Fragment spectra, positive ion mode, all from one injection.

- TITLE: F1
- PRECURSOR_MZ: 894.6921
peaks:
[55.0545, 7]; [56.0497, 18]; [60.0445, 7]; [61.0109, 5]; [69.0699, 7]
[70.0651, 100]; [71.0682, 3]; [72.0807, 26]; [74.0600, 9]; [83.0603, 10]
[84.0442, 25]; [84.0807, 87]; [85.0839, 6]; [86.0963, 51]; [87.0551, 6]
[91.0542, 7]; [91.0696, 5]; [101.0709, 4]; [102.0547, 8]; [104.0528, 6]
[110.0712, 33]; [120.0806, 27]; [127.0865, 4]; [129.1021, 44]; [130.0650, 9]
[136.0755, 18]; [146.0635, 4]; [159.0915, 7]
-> Small ions: 159.0915 C10H11N2+, 136.0755 C8H10NO+, 130.0650 C9H8N+, 110.0712 C5H8N3+, 102.0547 C4H8NO2+, 91.0542 C7H7+, 87.0551 C3H7N2O+, 86.0963 C5H12N+, 84.0807 C5H10N+, 84.0442 C4H6NO+, 83.0603 C4H7N2+, 74.0600 C3H8NO+, 72.0807 C4H10N+, 70.0651 C4H8N+, 69.0699 C5H9+, 60.0445 C2H6NO+, 56.0497 C3H6N+, 55.0545 C4H7+. Possible markers: 136.0755 (tyrosine immonium), 110.0712 (histidine immonium), 86.0963 (leucine or isoleucine immonium). No formula scored well. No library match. RT 4.8 min.

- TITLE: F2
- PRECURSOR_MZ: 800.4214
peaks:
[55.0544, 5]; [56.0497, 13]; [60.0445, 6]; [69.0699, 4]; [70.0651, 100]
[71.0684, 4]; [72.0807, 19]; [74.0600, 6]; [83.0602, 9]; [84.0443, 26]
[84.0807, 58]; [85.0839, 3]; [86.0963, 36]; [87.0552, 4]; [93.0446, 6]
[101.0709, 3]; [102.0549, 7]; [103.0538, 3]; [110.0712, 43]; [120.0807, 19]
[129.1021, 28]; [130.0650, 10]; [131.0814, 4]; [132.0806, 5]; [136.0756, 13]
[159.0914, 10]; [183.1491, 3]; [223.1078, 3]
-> Small ions: 159.0914 C10H11N2+, 136.0756 C8H10NO+, 132.0806 C9H10N+, 130.0650 C9H8N+, 110.0712 C5H8N3+, 102.0549 C4H8NO2+, 93.0446 C5H5N2+, 86.0963 C5H12N+, 84.0807 C5H10N+, 84.0443 C4H6NO+, 83.0602 C4H7N2+, 74.0600 C3H8NO+, 72.0807 C4H10N+, 70.0651 C4H8N+, 60.0445 C2H6NO+, 56.0497 C3H6N+. Possible markers: 110.0712 (histidine immonium), 86.0963 (leucine or isoleucine immonium), 84.0807 (lysine or pipecolate immonium). No formula scored well. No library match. RT 4.8 min.

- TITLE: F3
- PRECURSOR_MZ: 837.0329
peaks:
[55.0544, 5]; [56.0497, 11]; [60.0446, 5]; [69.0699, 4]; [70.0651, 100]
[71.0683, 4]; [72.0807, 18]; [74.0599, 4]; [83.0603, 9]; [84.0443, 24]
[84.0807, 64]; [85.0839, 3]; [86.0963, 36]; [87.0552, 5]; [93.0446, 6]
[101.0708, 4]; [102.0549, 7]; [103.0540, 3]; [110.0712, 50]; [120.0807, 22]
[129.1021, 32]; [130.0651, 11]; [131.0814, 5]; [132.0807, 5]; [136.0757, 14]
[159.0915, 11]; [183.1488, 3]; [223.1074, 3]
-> Small ions: 159.0915 C10H11N2+, 136.0757 C8H10NO+, 132.0807 C9H10N+, 130.0651 C9H8N+, 110.0712 C5H8N3+, 102.0549 C4H8NO2+, 93.0446 C5H5N2+, 86.0963 C5H12N+, 84.0807 C5H10N+, 84.0443 C4H6NO+, 83.0603 C4H7N2+, 72.0807 C4H10N+, 70.0651 C4H8N+, 60.0446 C2H6NO+, 56.0497 C3H6N+, 55.0544 C4H7+. Possible markers: 110.0712 (histidine immonium), 86.0963 (leucine or isoleucine immonium), 84.0807 (lysine or pipecolate immonium). No formula scored well. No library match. RT 4.9 min.

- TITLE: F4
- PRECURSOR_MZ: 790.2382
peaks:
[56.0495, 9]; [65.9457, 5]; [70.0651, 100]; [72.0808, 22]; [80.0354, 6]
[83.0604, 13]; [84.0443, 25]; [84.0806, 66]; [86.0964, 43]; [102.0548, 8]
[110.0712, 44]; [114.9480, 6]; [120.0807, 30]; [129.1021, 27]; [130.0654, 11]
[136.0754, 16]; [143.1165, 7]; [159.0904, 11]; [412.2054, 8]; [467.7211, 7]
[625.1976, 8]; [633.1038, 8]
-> Small ions: 136.0754 C8H10NO+, 130.0654 C9H8N+, 110.0712 C5H8N3+, 102.0548 C4H8NO2+, 86.0964 C5H12N+, 84.0806 C5H10N+, 84.0443 C4H6NO+, 83.0604 C4H7N2+, 72.0808 C4H10N+, 70.0651 C4H8N+, 56.0495 C3H6N+. Possible markers: 136.0754 (tyrosine immonium), 110.0712 (histidine immonium), 86.0964 (leucine or isoleucine immonium). No formula scored well. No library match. RT 4.9 min.

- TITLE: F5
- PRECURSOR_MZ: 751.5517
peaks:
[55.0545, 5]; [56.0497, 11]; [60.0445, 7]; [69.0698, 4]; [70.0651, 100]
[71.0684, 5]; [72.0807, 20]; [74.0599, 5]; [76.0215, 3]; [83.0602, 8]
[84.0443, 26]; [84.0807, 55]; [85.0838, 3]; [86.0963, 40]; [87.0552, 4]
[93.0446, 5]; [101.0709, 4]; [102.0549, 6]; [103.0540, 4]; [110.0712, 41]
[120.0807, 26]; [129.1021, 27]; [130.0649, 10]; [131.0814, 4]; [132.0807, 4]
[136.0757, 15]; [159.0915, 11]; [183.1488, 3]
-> Small ions: 159.0915 C10H11N2+, 136.0757 C8H10NO+, 130.0649 C9H8N+, 110.0712 C5H8N3+, 102.0549 C4H8NO2+, 93.0446 C5H5N2+, 86.0963 C5H12N+, 84.0807 C5H10N+, 84.0443 C4H6NO+, 83.0602 C4H7N2+, 72.0807 C4H10N+, 70.0651 C4H8N+, 60.0445 C2H6NO+, 56.0497 C3H6N+, 55.0545 C4H7+. Possible markers: 110.0712 (histidine immonium), 86.0963 (leucine or isoleucine immonium), 84.0807 (lysine or pipecolate immonium). No formula scored well. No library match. RT 4.9 min.

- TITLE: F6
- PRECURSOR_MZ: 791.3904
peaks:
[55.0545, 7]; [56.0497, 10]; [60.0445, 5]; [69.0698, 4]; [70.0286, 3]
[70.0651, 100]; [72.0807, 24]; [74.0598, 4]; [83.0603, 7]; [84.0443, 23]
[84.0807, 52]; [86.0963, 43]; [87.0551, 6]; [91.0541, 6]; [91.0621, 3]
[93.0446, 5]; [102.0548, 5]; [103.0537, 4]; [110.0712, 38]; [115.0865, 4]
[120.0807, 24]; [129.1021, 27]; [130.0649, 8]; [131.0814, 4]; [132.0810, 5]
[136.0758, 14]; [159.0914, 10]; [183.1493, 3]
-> Small ions: 159.0914 C10H11N2+, 136.0758 C8H10NO+, 130.0649 C9H8N+, 110.0712 C5H8N3+, 102.0548 C4H8NO2+, 93.0446 C5H5N2+, 91.0541 C7H7+, 87.0551 C3H7N2O+, 86.0963 C5H12N+, 84.0807 C5H10N+, 84.0443 C4H6NO+, 83.0603 C4H7N2+, 72.0807 C4H10N+, 70.0651 C4H8N+, 60.0445 C2H6NO+, 56.0497 C3H6N+, 55.0545 C4H7+. Possible markers: 110.0712 (histidine immonium), 86.0963 (leucine or isoleucine immonium), 84.0807 (lysine or pipecolate immonium). No formula scored well. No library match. RT 4.9 min.

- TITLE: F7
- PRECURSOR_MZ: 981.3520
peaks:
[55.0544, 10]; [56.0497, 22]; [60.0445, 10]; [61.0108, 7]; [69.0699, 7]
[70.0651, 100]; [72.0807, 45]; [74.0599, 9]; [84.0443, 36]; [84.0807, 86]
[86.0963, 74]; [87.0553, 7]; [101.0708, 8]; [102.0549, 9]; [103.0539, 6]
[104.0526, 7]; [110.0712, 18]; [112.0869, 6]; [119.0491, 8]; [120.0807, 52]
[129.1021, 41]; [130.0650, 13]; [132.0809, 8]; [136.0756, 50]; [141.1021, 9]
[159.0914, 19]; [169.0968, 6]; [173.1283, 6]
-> Small ions: 173.1283 C8H17N2O2+, 169.0968 C8H13N2O2+, 159.0914 C10H11N2+, 141.1021 C7H13N2O+, 136.0756 C8H10NO+, 132.0809 C9H10N+, 130.0650 C9H8N+, 112.0869 C5H10N3+, 110.0712 C5H8N3+, 103.0539 C8H7+, 102.0549 C4H8NO2+, 101.0708 C4H9N2O+, 87.0553 C3H7N2O+, 86.0963 C5H12N+, 84.0807 C5H10N+, 84.0443 C4H6NO+, 74.0599 C3H8NO+, 72.0807 C4H10N+, 70.0651 C4H8N+, 69.0699 C5H9+, 60.0445 C2H6NO+, 56.0497 C3H6N+, 55.0544 C4H7+. Possible markers: 159.0914 (tryptophan immonium), 136.0756 (tyrosine immonium), 110.0712 (histidine immonium). No formula scored well. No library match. RT 4.9 min.

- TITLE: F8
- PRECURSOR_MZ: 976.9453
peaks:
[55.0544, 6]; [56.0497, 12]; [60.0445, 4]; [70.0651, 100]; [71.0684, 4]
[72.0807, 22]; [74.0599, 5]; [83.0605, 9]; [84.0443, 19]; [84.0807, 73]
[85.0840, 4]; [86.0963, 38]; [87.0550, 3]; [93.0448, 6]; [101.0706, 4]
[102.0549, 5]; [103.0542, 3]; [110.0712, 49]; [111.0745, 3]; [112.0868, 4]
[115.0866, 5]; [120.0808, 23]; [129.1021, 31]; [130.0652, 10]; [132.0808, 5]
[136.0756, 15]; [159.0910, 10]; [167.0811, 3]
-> Small ions: 159.0910 C10H11N2+, 136.0756 C8H10NO+, 132.0808 C9H10N+, 130.0652 C9H8N+, 110.0712 C5H8N3+, 102.0549 C4H8NO2+, 93.0448 C5H5N2+, 86.0963 C5H12N+, 84.0807 C5H10N+, 84.0443 C4H6NO+, 83.0605 C4H7N2+, 72.0807 C4H10N+, 70.0651 C4H8N+, 56.0497 C3H6N+, 55.0544 C4H7+. Possible markers: 110.0712 (histidine immonium), 86.0963 (leucine or isoleucine immonium), 84.0807 (lysine or pipecolate immonium). No formula scored well. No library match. RT 5.0 min.

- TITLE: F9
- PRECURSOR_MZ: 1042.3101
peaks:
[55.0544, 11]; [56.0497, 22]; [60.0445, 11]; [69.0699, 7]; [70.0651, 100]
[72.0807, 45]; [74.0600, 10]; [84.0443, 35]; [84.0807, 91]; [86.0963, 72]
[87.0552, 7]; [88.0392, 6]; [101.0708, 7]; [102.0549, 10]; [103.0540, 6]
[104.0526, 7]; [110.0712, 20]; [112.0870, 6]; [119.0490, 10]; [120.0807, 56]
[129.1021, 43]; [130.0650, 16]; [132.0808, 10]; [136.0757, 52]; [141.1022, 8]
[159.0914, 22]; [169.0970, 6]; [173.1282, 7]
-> Small ions: 173.1282 C8H17N2O2+, 169.0970 C8H13N2O2+, 159.0914 C10H11N2+, 141.1022 C7H13N2O+, 136.0757 C8H10NO+, 132.0808 C9H10N+, 130.0650 C9H8N+, 112.0870 C5H10N3+, 110.0712 C5H8N3+, 103.0540 C8H7+, 102.0549 C4H8NO2+, 101.0708 C4H9N2O+, 88.0392 C3H6NO2+, 87.0552 C3H7N2O+, 86.0963 C5H12N+, 84.0807 C5H10N+, 84.0443 C4H6NO+, 74.0600 C3H8NO+, 72.0807 C4H10N+, 70.0651 C4H8N+, 69.0699 C5H9+, 60.0445 C2H6NO+, 56.0497 C3H6N+, 55.0544 C4H7+. Possible markers: 159.0914 (tryptophan immonium), 136.0757 (tyrosine immonium), 130.0650 (indole methylene). No formula scored well. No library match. RT 5.0 min.

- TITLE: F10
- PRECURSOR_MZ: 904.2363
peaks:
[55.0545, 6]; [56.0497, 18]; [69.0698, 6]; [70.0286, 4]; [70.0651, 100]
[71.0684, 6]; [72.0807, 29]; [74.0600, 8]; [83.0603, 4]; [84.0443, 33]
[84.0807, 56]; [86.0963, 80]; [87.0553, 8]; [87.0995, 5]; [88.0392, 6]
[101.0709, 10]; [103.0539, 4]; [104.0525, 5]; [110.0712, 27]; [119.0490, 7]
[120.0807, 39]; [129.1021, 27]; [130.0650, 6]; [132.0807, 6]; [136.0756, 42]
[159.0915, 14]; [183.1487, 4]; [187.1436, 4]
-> Small ions: 159.0915 C10H11N2+, 136.0756 C8H10NO+, 132.0807 C9H10N+, 130.0650 C9H8N+, 110.0712 C5H8N3+, 101.0709 C4H9N2O+, 88.0392 C3H6NO2+, 87.0553 C3H7N2O+, 86.0963 C5H12N+, 84.0807 C5H10N+, 84.0443 C4H6NO+, 74.0600 C3H8NO+, 72.0807 C4H10N+, 70.0651 C4H8N+, 69.0698 C5H9+, 56.0497 C3H6N+, 55.0545 C4H7+. Possible markers: 136.0756 (tyrosine immonium), 110.0712 (histidine immonium), 86.0963 (leucine or isoleucine immonium). No formula scored well. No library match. RT 5.0 min.

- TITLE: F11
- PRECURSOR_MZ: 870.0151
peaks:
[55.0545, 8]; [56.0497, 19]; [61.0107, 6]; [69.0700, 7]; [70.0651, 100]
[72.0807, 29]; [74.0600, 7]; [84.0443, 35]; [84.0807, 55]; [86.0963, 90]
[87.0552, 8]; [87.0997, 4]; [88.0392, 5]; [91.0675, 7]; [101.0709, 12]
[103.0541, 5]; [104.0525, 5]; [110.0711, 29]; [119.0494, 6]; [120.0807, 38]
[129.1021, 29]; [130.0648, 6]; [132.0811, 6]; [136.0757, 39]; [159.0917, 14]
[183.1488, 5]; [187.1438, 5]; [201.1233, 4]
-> Small ions: 159.0917 C10H11N2+, 136.0757 C8H10NO+, 132.0811 C9H10N+, 130.0648 C9H8N+, 110.0711 C5H8N3+, 103.0541 C8H7+, 101.0709 C4H9N2O+, 87.0552 C3H7N2O+, 86.0963 C5H12N+, 84.0807 C5H10N+, 84.0443 C4H6NO+, 74.0600 C3H8NO+, 72.0807 C4H10N+, 70.0651 C4H8N+, 69.0700 C5H9+, 56.0497 C3H6N+, 55.0545 C4H7+. Possible markers: 136.0757 (tyrosine immonium), 110.0711 (histidine immonium), 86.0963 (leucine or isoleucine immonium). No formula scored well. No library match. RT 5.0 min.

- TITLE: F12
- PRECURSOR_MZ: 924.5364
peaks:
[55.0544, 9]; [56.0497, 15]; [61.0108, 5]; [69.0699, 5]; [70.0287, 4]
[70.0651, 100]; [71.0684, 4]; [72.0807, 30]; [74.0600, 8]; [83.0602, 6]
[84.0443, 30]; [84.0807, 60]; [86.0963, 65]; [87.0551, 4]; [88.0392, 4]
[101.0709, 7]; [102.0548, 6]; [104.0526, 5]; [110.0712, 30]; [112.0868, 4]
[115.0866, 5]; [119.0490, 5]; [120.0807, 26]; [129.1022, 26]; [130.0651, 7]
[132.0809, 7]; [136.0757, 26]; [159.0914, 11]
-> Small ions: 159.0914 C10H11N2+, 136.0757 C8H10NO+, 132.0809 C9H10N+, 130.0651 C9H8N+, 110.0712 C5H8N3+, 102.0548 C4H8NO2+, 101.0709 C4H9N2O+, 86.0963 C5H12N+, 84.0807 C5H10N+, 84.0443 C4H6NO+, 83.0602 C4H7N2+, 74.0600 C3H8NO+, 72.0807 C4H10N+, 70.0651 C4H8N+, 56.0497 C3H6N+, 55.0544 C4H7+. Possible markers: 136.0757 (tyrosine immonium), 110.0712 (histidine immonium), 86.0963 (leucine or isoleucine immonium). No formula scored well. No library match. RT 5.1 min.

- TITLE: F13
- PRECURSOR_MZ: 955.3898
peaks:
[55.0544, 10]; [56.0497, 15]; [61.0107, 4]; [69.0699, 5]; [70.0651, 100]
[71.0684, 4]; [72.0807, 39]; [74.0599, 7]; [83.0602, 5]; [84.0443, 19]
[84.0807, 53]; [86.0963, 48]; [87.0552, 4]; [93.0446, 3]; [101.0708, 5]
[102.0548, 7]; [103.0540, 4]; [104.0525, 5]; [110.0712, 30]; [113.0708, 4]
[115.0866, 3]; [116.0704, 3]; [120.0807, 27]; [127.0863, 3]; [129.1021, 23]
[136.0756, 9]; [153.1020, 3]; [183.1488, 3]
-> Small ions: 136.0756 C8H10NO+, 110.0712 C5H8N3+, 102.0548 C4H8NO2+, 86.0963 C5H12N+, 84.0807 C5H10N+, 84.0443 C4H6NO+, 83.0602 C4H7N2+, 74.0599 C3H8NO+, 72.0807 C4H10N+, 70.0651 C4H8N+, 56.0497 C3H6N+, 55.0544 C4H7+. Possible markers: 110.0712 (histidine immonium), 86.0963 (leucine or isoleucine immonium), 84.0807 (lysine or pipecolate immonium). No formula scored well. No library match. RT 5.1 min.

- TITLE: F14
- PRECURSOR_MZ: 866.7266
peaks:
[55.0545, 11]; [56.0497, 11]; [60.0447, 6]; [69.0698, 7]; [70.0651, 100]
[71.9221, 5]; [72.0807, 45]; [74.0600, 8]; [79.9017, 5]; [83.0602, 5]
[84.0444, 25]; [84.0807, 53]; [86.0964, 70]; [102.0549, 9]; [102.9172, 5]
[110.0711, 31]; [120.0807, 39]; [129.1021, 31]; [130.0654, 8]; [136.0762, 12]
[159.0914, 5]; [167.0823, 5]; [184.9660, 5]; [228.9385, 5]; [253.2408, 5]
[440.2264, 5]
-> Small ions: 159.0914 C10H11N2+, 130.0654 C9H8N+, 110.0711 C5H8N3+, 102.0549 C4H8NO2+, 86.0964 C5H12N+, 84.0807 C5H10N+, 84.0444 C4H6NO+, 74.0600 C3H8NO+, 72.0807 C4H10N+, 70.0651 C4H8N+, 69.0698 C5H9+, 60.0447 C2H6NO+, 56.0497 C3H6N+, 55.0545 C4H7+. Possible markers: 110.0711 (histidine immonium), 86.0964 (leucine or isoleucine immonium), 84.0807 (lysine or pipecolate immonium). No formula scored well. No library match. RT 5.1 min.

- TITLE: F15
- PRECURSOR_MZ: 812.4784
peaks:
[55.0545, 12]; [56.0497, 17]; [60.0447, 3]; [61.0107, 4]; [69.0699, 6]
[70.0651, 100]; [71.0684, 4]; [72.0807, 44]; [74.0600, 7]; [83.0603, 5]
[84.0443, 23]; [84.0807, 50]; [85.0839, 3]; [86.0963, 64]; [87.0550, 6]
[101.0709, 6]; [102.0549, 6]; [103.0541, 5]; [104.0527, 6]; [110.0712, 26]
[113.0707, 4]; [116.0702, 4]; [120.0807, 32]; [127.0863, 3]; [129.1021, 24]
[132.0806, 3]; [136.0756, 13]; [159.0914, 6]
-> Small ions: 159.0914 C10H11N2+, 136.0756 C8H10NO+, 110.0712 C5H8N3+, 102.0549 C4H8NO2+, 101.0709 C4H9N2O+, 87.0550 C3H7N2O+, 86.0963 C5H12N+, 84.0807 C5H10N+, 84.0443 C4H6NO+, 74.0600 C3H8NO+, 72.0807 C4H10N+, 70.0651 C4H8N+, 69.0699 C5H9+, 56.0497 C3H6N+, 55.0545 C4H7+. Possible markers: 110.0712 (histidine immonium), 86.0963 (leucine or isoleucine immonium), 84.0807 (lysine or pipecolate immonium). No formula scored well. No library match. RT 5.2 min.

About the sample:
Source: Mus musculus
Acquired on: Q Exactive
Material: liver
Extract: 70% methanol
Genotype: wild type
Project: BAAT knockout mouse metabolome
Repository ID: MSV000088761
